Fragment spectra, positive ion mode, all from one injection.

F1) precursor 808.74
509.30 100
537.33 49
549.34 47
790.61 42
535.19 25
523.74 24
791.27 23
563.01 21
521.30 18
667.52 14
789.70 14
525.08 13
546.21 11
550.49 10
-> Tentative composition C50H98NO6+. A better scan would help confirm this. RT 3916 s.

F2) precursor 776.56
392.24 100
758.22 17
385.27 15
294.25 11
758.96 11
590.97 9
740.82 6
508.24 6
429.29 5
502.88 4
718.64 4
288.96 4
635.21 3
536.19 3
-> A weak lead: PE 40:5, C45H80NO8P, [M+H-H2O]+. Confidence 0.57. RT 3755 s.

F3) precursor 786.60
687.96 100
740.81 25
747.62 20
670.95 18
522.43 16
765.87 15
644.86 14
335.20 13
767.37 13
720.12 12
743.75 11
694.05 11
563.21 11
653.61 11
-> Tentative composition C44H85NO8P+. RT 4015 s.

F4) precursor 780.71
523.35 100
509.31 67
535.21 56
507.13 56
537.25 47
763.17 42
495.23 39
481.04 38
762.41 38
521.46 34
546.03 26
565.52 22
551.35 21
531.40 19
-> Tentative composition C48H94NO6+. RT 3714 s.

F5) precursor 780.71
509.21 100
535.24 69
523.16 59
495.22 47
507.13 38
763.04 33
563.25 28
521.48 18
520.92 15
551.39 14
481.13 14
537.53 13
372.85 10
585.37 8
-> Tentative composition C48H94NO6+. A better scan would help confirm this. RT 3691 s.

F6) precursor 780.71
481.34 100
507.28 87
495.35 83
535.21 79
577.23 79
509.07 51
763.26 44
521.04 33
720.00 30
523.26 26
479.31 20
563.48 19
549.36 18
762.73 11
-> Tentative composition C48H94NO6+. A better scan would help confirm this. RT 3655 s.

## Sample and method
Sample origin: Homo sapiens
Preparation in this study: Lipid extraction from cultured fibroblasts; lipidomics by LC-MS.
Treatment: mock infection
Material: fibroblast cells
Data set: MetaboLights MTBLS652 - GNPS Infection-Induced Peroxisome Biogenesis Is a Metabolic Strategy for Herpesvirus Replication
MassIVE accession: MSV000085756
